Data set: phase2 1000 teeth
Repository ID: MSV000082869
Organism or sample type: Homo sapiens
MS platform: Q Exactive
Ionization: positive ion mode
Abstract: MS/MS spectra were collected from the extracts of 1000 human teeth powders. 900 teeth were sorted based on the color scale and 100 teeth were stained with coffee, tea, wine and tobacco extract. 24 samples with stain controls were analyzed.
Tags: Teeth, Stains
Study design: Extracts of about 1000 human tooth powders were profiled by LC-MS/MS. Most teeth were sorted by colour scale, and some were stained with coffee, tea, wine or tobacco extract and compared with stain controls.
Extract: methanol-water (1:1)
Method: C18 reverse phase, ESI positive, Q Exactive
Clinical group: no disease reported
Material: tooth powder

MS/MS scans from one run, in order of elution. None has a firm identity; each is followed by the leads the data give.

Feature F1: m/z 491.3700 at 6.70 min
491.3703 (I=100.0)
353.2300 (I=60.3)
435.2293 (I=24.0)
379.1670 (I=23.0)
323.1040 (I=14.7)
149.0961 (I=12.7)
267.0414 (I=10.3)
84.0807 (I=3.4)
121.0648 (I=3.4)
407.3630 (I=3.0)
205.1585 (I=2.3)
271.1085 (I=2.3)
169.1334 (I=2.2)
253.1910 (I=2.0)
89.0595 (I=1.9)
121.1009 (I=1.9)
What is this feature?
Tentative composition C28H52NaO5+. A better scan would help confirm this.
Peak assignments: 491.3703 C28H52NaO5+ (precursor) | 353.2300 C18H34NaO5+ | 149.0961 C10H13O+ | 121.0648 C8H9O+

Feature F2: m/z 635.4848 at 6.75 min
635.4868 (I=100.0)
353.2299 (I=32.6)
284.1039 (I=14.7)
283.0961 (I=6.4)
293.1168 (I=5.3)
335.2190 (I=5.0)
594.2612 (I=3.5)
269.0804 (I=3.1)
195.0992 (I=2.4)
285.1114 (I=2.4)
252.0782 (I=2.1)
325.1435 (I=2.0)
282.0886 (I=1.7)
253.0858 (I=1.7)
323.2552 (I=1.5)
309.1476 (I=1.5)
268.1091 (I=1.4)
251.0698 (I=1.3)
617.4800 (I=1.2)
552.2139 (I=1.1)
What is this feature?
Tentative composition C36H68NaO7+.
Peak assignments: 635.4868 C36H68NaO7+ (precursor) | 353.2299 C18H34NaO5+ | 335.2190 C18H32NaO4+ | 323.2552 C18H36NaO3+ | 195.0992 C9H16NaO3+

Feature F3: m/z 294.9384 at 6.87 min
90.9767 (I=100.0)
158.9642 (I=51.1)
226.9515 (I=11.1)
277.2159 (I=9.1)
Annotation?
Probably not a sample metabolite as such: salt cluster ion, C4O4F6Na3+.

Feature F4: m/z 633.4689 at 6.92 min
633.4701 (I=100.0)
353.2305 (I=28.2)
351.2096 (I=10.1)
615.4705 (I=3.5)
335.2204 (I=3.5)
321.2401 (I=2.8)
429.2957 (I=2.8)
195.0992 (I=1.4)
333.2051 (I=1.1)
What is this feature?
C36H66NaO7+; most likely C36H66O7 as [M+Na]+. No structure assigned. Likely class: Fatty Acyls.
Ranked candidates for C36H66O7 [M+Na]+: CCCCCCC(O)CC=CCCCCCCCC(=O)OOOC(=O)CCCCCCCC=CCC(O)CCCCCC 17% | CCCCCC=CCC(O)C(O)CCCCCCCC(=O)OOC(=O)CCCCCCCC=CCC(O)CCCCCC (in silico) 13% | something else 70%
Peak assignments: 633.4701 C36H66NaO7+ (precursor) | 429.2957 C25H42NaO4+ | 321.2401 C18H34NaO3+ | 195.0992 C9H16NaO3+

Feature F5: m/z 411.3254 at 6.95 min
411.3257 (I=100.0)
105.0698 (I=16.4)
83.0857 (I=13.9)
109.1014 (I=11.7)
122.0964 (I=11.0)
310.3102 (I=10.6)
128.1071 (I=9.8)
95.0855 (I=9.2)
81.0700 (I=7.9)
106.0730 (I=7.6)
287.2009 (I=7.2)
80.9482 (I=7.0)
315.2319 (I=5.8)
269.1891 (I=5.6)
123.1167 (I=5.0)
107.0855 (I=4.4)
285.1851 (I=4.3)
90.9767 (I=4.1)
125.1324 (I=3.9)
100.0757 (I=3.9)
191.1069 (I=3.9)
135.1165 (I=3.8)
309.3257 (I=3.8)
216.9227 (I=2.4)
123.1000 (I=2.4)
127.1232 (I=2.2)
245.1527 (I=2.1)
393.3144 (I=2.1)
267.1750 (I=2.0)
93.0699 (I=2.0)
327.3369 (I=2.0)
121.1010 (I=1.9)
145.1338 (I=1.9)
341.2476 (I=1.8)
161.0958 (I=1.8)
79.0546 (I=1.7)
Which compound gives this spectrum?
Tentative composition C28H43O2+.
Peak assignments: 411.3257 C28H43O2+ (precursor) | 393.3144 C28H41O+ | 341.2476 C23H33O2+ | 315.2319 C21H31O2+ | 287.2009 C19H27O2+ | 285.1851 C19H25O2+ | 269.1891 C19H25O+ | 267.1750 C19H23O+ | 245.1527 C16H21O2+ | 191.1069 C12H15O2+ | 161.0958 C11H13O+ | 135.1165 C10H15+ | 125.1324 C9H17+ | 123.1167 C9H15+ | 121.1010 C9H13+ | 109.1014 C8H13+ | 107.0855 C8H11+ | 105.0698 C8H9+ | 95.0855 C7H11+ | 93.0699 C7H9+ | 83.0857 C6H11+ | 81.0700 C6H9+ | 79.0546 C6H7+

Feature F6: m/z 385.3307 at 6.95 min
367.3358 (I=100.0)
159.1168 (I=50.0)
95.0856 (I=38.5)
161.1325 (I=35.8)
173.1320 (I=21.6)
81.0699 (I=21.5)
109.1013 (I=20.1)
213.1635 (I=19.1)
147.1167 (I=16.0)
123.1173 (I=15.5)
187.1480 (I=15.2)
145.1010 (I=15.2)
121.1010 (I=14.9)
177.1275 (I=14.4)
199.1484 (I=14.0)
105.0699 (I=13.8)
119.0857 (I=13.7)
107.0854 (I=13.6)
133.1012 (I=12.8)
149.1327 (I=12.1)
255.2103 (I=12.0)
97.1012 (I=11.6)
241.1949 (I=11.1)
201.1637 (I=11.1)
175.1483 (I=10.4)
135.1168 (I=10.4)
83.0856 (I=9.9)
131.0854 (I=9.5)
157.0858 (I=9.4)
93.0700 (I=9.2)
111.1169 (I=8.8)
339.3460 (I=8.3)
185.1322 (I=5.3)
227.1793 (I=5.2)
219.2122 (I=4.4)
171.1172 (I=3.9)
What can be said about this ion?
C23H45O4+; most likely C23H44O4 as [M+H]+. No structure assigned. A better scan would help confirm this.
Peak assignments: 201.1637 C15H21+ | 199.1484 C15H19+ | 187.1480 C14H19+ | 185.1322 C14H17+ | 177.1275 C12H17O+ | 175.1483 C13H19+ | 173.1320 C13H17+ | 161.1325 C12H17+ | 159.1168 C12H15+ | 157.0858 C8H13O3+ | 149.1327 C11H17+ | 147.1167 C11H15+ | 145.1010 C11H13+ | 135.1168 C10H15+ | 133.1012 C10H13+ | 131.0854 C10H11+ | 123.1173 C9H15+ | 121.1010 C9H13+ | 119.0857 C9H11+ | 111.1169 C8H15+ | 109.1013 C8H13+ | 107.0854 C8H11+ | 105.0699 C8H9+ | 97.1012 C7H13+ | 95.0856 C7H11+ | 93.0700 C7H9+ | 83.0856 C6H11+ | 81.0699 C6H9+

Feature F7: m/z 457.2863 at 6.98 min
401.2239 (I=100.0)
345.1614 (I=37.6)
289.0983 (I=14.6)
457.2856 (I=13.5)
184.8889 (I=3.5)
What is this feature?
C28H42O3P+; most likely C28H41O3P as [M+H]+. No structure assigned.
Ranked candidates for C28H41O3P [M+H]+: CC(C)(C)c1cc(C(C)(C)C)c2op(O)oc3c(C(C)(C)C)cc(C(C)(C)C)cc3c2c1 27% | something else 73%
Peak assignments: 457.2856 C28H42O3P+ (precursor) | 401.2239 C24H34O3P+ | 345.1614 C20H26O3P+ | 289.0983 C16H18O3P+

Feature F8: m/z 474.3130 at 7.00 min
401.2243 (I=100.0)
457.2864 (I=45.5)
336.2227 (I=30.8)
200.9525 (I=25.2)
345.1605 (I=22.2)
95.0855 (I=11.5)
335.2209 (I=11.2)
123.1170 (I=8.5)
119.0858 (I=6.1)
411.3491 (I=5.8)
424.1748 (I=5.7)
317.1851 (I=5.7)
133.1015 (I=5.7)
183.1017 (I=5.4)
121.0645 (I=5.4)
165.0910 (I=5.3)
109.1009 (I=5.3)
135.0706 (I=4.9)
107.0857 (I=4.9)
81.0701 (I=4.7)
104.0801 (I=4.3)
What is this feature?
Tentative composition C28H45NO3P+. A better scan would help confirm this.
Peak assignments: 457.2864 C28H42O3P+ | 401.2243 C24H34O3P+ | 345.1605 C20H26O3P+ | 133.1015 C10H13+ | 123.1170 C9H15+ | 119.0858 C9H11+ | 109.1009 C8H13+ | 107.0857 C8H11+ | 95.0855 C7H11+ | 81.0701 C6H9+

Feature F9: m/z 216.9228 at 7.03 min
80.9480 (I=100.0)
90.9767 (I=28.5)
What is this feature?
Probably not a sample metabolite as such: salt cluster ion, C2H2O4ClNa4+.

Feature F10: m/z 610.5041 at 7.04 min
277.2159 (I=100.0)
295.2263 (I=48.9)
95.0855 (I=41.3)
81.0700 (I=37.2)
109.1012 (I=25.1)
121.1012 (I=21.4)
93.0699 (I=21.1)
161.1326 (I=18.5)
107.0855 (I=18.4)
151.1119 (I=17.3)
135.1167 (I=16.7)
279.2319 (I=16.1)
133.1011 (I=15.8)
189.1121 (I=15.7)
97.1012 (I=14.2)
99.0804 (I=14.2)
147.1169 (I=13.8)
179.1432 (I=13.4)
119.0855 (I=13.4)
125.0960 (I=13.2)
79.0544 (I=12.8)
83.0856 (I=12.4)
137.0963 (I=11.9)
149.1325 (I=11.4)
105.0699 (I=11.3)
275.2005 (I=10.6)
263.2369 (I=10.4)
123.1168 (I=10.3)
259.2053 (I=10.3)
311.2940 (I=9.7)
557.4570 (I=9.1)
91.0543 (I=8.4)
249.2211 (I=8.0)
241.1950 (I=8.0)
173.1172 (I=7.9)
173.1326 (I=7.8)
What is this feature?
C36H68NO6+; most likely C36H64O6 as [M+NH4]+. No structure assigned.
Peak assignments: 557.4570 C36H61O4+ | 311.2940 C20H39O2+ | 295.2263 C18H31O3+ | 279.2319 C18H31O2+ | 277.2159 C18H29O2+ | 275.2005 C18H27O2+ | 263.2369 C18H31O+ | 259.2053 C18H27O+ | 249.2211 C17H29O+ | 241.1950 C18H25+ | 189.1121 C9H17O4+ | 179.1432 C12H19O+ | 173.1326 C13H17+ | 173.1172 C9H17O3+ | 161.1326 C12H17+ | 151.1119 C10H15O+ | 149.1325 C11H17+ | 147.1169 C11H15+ | 137.0963 C9H13O+ | 135.1167 C10H15+ | 133.1011 C10H13+ | 125.0960 C8H13O+ | 123.1168 C9H15+ | 121.1012 C9H13+ | 119.0855 C9H11+ | 109.1012 C8H13+ | 107.0855 C8H11+ | 105.0699 C8H9+ | 99.0804 C6H11O+ | 97.1012 C7H13+ | 95.0855 C7H11+ | 93.0699 C7H9+ | 91.0543 C7H7+ | 83.0856 C6H11+ | 81.0700 C6H9+ | 79.0544 C6H7+

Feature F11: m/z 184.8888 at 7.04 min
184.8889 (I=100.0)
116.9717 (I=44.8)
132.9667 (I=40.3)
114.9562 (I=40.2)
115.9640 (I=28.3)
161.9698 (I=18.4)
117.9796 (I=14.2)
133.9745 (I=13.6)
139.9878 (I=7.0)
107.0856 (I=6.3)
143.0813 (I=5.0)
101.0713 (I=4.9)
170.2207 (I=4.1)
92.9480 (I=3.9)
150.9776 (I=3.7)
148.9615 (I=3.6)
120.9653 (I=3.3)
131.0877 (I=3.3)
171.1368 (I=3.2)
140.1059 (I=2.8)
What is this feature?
Reads as inorganic or metal-containing ion.

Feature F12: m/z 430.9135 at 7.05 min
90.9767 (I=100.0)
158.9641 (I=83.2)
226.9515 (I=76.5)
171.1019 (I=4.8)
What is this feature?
Probably not a sample metabolite as such: salt cluster ion, C6H6O12Na7+.

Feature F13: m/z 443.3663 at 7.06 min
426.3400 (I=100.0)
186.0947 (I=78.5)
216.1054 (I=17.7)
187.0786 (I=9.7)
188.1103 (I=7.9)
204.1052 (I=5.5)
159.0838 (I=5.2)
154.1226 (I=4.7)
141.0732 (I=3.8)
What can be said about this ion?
Losses from the precursor: NH3 to 426.3400. Tentative formulas, best first: C25H51N2O2S+, score 0.69. If right, neutral C25H50N2O2S, [M+H]+. If C25H51N2O2S+: main product ions: 426.3400 C25H48NO2S+, 216.1054 C10H18NO2S+, 204.1052 C9H18NO2S+, 188.1103 C9H18NOS+, 187.0786 C9H15O2S+, 186.0947 C9H16NOS+, 159.0838 C8H15OS+, 154.1226 C9H16NO+.

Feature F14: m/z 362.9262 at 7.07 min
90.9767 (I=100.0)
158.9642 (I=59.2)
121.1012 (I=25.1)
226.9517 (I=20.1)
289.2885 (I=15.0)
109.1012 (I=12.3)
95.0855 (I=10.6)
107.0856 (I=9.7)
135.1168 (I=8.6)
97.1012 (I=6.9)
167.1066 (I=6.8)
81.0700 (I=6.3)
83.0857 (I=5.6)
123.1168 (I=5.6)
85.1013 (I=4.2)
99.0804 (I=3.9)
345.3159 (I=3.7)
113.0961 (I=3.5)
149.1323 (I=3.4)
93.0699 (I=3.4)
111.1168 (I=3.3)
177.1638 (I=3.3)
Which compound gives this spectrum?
Reads as inorganic or metal-containing ion. A better scan would help confirm this.

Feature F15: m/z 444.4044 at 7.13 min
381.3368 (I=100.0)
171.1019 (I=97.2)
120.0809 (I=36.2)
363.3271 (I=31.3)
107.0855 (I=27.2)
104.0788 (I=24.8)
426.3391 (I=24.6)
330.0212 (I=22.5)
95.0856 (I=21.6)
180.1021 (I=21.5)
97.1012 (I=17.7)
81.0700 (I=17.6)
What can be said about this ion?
Tentative composition C26H54NO4+.
Peak assignments: 381.3368 C24H45O3+ | 363.3271 C24H43O2+ | 171.1019 C9H15O3+ | 107.0855 C8H11+ | 97.1012 C7H13+ | 95.0856 C7H11+ | 81.0700 C6H9+

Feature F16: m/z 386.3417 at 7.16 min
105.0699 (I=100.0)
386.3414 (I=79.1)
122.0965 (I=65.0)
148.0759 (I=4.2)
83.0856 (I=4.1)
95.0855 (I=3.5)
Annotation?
Tentatively the lipid FA 18:1 amide of phenethylamine (C26H43NO, [M+H]+).
Peak assignments: 386.3414 C26H44NO+ (precursor) | 148.0759 C9H10NO+ | 122.0965 C8H12N+ | 105.0699 C8H9+ | 83.0856 C6H11+
